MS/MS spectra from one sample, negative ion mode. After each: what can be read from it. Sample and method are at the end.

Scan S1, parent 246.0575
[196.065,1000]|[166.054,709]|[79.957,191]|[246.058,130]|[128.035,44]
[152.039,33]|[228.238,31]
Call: Formula candidates: C7H17ClNO4S-, score 0.21. tR 7.5 min. Energy setting: 40.

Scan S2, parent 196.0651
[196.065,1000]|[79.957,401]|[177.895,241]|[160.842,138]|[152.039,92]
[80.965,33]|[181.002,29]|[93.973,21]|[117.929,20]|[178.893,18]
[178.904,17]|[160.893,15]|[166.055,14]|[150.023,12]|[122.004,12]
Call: Likely 3-[2-hydroxyethyl(methyl)amino]propane-1-sulfonic acid, CN(CCO)CCCS(=O)(=O)O (C6H15NO4S, [M-H]-). Likely class: Organic sulfonic acids and derivatives. Estimated probability 0.74. tR 7.5 min. Energy setting: 40.
Possible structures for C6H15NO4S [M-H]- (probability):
3-[2-hydroxyethyl(methyl)amino]propane-1-sulfonic acid, CN(CCO)CCCS(=O)(=O)O, p=0.74
none of these, p=0.26
Assigned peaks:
80.965 HO3S-
152.039 C4H10NO3S- (loss of C2H4O)
196.065 C6H14NO4S- precursor

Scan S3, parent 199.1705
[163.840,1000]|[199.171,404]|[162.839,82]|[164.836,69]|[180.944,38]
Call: Tentative composition C12H23O2-. Much of the strong signal is not assigned to this ion. The spectrum may be mixed. tR 7.5 min. Energy setting: 40.

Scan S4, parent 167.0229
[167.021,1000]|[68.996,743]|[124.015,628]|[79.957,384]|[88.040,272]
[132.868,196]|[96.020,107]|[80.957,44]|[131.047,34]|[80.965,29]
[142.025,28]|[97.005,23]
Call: No confident match or formula. The spectrum may be mixed. tR 7.5 min. Energy setting: 40.

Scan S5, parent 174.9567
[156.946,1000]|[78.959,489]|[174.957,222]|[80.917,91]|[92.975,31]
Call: Likely Medronic acid, O=P(O)(O)CP(=O)(O)O (CH6O6P2, [M-H]-). Estimated probability 0.79. tR 7.5 min. Energy setting: 40.
Possible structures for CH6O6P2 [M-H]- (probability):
Medronic acid, O=P(O)(O)CP(=O)(O)O, p=0.79
[hydroxy(hydroxymethyl)phosphoryl]phosphonic acid, O=P(O)(O)P(=O)(O)CO, p=0.05
none of these, p=0.16
Assigned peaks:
78.959 O3P- metaphosphate
156.946 CH3O5P2- (loss of H2O)
174.957 CH5O6P2- precursor

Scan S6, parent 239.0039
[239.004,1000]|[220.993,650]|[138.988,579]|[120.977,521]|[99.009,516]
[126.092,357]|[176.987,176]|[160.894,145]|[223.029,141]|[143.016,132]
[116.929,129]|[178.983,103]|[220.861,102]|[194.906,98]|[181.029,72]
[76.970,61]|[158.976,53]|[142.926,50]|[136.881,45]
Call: Neutral losses: H2O to 220.993, C2H4O2 to 178.983. tR 7.4 min. Energy setting: 40.

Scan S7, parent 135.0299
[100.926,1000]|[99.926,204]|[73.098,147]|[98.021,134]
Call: The ion is C4H7O5-. Much of the strong signal is not assigned to this ion. The spectrum may be mixed. tR 7.5 min. Energy setting: 40.

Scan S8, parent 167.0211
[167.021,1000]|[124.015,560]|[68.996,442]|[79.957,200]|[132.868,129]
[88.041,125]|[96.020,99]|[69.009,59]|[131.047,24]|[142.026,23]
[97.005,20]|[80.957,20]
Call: [M-H]- of C5H4N4O3; a weak lead is Uric acid, O=c1[nH]c(=O)c2[nH]c(O)nc2[nH]1 or something close to it. The spectrum may be mixed. tR 7.5 min. Energy setting: 40.

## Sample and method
Acquired on: Thermo Q Exactive HF-X Orbitrap
Preparation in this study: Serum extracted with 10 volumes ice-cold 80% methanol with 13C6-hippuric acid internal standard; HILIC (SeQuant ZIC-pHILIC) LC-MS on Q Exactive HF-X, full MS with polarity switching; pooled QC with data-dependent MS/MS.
Method: negative ion data-dependent MS/MS
Run type: pooled QC
Sample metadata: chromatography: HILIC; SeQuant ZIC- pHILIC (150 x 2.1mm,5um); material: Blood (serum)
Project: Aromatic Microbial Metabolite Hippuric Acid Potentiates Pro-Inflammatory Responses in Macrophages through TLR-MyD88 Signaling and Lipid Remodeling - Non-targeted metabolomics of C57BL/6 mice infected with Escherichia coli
